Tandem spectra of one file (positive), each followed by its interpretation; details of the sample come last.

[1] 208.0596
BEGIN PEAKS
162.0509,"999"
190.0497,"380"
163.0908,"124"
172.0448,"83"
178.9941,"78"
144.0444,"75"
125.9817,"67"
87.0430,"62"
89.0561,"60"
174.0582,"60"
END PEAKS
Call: Composition C10H10NO4+; not identified further. A better scan would help confirm this. Elutes at 86 s.

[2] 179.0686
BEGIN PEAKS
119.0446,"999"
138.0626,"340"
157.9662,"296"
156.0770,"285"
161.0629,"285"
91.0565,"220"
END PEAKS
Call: Tentative composition C8H12NaO3+. A better scan would help confirm this. Elutes at 108 s.

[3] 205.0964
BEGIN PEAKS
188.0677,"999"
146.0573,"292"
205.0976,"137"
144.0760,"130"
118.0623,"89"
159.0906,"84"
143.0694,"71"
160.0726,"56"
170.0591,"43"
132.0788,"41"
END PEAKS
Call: Composition C11H13N2O2+; not identified further. A better scan would help confirm this. Elutes at 109 s.

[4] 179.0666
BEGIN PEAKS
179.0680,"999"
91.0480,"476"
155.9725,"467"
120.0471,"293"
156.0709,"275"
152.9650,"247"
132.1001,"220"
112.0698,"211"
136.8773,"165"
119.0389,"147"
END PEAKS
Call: Tentative composition C8H12NaO3+. A better scan would help confirm this. Elutes at 111 s.

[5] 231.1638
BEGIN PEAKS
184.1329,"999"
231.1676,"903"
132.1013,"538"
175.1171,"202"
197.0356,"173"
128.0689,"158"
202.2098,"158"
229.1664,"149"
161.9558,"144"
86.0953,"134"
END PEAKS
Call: Low-mass fragments fit 86.0953 C5H12N+. Elutes at 114 s.

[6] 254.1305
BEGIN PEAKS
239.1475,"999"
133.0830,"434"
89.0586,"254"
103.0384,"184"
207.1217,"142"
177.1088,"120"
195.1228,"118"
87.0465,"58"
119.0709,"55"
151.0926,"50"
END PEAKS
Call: Not annotated. Elutes at 124 s.

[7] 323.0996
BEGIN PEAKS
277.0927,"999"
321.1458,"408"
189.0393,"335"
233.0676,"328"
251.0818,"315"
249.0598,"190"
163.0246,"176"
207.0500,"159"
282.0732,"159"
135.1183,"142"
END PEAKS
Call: Tentative composition C11H20N2O7P+. Elutes at 124 s.

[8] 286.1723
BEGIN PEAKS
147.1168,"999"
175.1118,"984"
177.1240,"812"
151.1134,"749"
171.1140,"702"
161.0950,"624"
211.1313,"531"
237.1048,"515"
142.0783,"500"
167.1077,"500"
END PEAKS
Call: Unknown. Elutes at 128 s.

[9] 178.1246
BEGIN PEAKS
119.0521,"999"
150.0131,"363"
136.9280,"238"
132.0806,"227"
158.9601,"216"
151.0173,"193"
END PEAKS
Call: Precursor loses C3H9N to 119.0521. Elutes at 129 s.

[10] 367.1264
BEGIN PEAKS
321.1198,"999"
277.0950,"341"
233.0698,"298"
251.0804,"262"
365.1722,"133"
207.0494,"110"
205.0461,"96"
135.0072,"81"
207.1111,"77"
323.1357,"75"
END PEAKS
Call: Tentative composition C20H19N2O5+. A better scan would help confirm this. Elutes at 136 s.

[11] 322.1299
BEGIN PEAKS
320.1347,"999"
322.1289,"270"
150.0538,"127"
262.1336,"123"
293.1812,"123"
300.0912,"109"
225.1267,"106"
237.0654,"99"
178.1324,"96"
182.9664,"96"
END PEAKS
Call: Composition C17H16N5O2+; not identified further. A better scan would help confirm this. Elutes at 136 s.

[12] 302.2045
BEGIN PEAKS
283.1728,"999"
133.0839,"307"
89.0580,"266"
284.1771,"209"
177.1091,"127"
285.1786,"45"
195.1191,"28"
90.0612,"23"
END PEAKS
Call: Reads as magnesium adduct ion (MgC16H31O2Na+). Elutes at 137 s.

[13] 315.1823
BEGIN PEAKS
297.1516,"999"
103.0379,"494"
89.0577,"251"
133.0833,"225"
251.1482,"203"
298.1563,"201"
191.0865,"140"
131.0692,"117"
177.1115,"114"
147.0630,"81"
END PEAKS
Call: Reads as magnesium adduct ion (MgC15H31O3S+). Elutes at 138 s.

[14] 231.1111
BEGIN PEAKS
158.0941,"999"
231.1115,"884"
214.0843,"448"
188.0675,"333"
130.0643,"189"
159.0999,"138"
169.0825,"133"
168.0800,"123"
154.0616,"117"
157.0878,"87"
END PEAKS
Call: Composition C13H15N2O2+; not identified further. A better scan would help confirm this. Much of the strong signal is not assigned to this ion. Elutes at 140 s.

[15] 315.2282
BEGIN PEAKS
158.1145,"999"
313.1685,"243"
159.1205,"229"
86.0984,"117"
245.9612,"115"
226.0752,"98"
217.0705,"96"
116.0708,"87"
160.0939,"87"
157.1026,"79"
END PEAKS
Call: Tentative composition C16H31N2O4+. A better scan would help confirm this. Much of the strong signal is not assigned to this ion. Elutes at 144 s.

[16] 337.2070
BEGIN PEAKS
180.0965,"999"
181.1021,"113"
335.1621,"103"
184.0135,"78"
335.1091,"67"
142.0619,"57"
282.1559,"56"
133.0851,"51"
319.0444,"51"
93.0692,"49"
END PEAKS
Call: Tentative composition C16H30N2NaO4+. Much of the strong signal is not assigned to this ion. Elutes at 144 s.

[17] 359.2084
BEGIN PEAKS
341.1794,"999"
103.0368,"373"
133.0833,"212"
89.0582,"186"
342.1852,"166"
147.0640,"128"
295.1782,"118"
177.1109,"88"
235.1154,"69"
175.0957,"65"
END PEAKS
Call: Reads as magnesium adduct ion (MgC17H35O4S+). Elutes at 147 s.

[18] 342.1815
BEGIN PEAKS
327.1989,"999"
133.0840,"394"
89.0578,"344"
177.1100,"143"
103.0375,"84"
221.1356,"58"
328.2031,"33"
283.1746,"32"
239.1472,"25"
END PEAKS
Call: Reads as magnesium adduct ion (MgC18H28N3S+). Elutes at 148 s.

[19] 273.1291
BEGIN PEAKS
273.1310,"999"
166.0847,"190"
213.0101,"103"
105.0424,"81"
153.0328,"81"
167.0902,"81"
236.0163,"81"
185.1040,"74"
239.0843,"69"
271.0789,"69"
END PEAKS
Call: Unassigned. Elutes at 150 s.

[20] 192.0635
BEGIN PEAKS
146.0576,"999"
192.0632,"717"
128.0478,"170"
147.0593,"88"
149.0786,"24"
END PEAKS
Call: Precursor loses CH2O2 to 146.0576, CH2O2 + H2O to 128.0478. Elutes at 151 s.

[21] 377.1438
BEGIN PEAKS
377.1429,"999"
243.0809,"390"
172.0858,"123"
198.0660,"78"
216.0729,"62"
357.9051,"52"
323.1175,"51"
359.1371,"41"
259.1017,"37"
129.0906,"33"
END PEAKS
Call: Tentative composition C17H21N4O6+. Elutes at 154 s.

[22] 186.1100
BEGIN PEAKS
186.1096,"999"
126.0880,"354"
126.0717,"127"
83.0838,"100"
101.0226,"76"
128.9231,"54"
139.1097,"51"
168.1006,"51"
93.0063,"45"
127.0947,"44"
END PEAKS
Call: Tentative composition C7H17NNaO3+. Elutes at 166 s.

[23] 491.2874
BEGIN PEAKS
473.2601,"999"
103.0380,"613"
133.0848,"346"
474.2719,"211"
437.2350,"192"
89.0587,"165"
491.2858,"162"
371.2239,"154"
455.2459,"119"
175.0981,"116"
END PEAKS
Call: Low-mass fragments fit 103.0380 C4H7O3+, 89.0587 C4H9O2+. Often a marker: 89.0587 (polyethylene glycol unit); isomers are possible. Elutes at 170 s.

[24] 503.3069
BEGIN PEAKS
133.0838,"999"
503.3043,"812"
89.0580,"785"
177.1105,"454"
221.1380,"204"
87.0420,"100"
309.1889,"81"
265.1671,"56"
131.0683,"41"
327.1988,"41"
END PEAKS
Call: Composition C22H47O12+; not identified further. A better scan would help confirm this. Much of the strong signal is not assigned to this ion. Elutes at 171 s.

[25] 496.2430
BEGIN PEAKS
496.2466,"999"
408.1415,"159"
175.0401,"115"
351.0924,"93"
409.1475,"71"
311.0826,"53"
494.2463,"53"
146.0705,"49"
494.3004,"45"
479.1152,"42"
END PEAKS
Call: Tentative composition C27H34N3O6+. Elutes at 173 s.

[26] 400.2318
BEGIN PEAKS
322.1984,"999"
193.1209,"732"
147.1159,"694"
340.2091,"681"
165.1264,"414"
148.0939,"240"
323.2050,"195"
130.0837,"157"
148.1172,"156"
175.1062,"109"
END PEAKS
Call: Likely formula C20H33NO7 ([M+H]+, ion C20H34NO7+). Elutes at 177 s.
Assigned peaks: m/z 147.1159 C11H15+; m/z 165.1264 C11H17O+; m/z 193.1209 C12H17O2+; m/z 323.2050 C15H31O7+ loss of C5H3N; m/z 340.2091 C18H30NO5+ loss of C2H4O2

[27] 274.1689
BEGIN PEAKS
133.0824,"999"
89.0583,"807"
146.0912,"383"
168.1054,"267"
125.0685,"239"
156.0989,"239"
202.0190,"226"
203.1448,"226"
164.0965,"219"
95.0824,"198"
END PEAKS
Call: Not annotated. Elutes at 178 s.

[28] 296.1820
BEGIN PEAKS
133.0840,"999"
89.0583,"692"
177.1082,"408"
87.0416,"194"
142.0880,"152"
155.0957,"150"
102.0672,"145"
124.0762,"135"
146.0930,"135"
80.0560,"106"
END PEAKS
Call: No confident match or formula. Elutes at 182 s.

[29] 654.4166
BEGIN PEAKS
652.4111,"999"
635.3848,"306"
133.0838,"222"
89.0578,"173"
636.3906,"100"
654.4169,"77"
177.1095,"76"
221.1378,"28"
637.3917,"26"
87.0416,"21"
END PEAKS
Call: Likely HO-PEG14-OH, OCCOCCOCCOCCOCCOCCOCCOCCOCCOCCOCCOCCOCCOCCO (C28H58O15, [M+NH4]+). The selected precursor is its M+2 isotope peak. Elutes at 185 s.

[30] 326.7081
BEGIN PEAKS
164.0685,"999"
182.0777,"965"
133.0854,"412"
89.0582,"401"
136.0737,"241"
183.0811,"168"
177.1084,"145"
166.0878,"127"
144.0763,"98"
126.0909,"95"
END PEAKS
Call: No annotation. Elutes at 186 s.

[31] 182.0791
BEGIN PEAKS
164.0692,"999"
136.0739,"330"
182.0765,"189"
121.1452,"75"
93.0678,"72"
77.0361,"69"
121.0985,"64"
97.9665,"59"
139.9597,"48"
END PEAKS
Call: Precursor loses H2O to 164.0692, CH2O2 to 136.0739. Elutes at 186 s.

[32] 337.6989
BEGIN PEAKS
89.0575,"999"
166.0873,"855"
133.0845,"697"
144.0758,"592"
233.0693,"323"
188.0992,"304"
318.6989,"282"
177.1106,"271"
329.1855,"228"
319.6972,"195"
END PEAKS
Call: Unassigned. Elutes at 187 s.

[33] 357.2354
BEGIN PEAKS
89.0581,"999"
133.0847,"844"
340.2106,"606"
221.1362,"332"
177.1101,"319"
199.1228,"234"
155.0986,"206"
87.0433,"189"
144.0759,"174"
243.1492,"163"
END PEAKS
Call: Low-mass fragments fit 144.0759 C5H10N3O2+, 87.0433 C4H7O2+. Candidate ion formulas, none certain: C14H29N8O3+, score 0.09. Elutes at 189 s.

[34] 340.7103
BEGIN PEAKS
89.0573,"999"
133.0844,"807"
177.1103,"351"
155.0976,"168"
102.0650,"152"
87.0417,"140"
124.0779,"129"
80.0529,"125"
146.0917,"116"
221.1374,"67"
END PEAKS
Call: Low-mass fragments fit 102.0650 C3H8N3O+. Elutes at 190 s.

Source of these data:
Organism: Homo sapiens
MS platform: maXis impact HD
Study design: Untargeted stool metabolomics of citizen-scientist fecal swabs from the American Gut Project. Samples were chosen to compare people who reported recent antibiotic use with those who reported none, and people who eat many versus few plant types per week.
Extract: 90% ethanol-water
Method: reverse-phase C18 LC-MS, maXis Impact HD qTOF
Material: stool (fecal swab)
Project: American Gut Phase 1 - Metabolomics
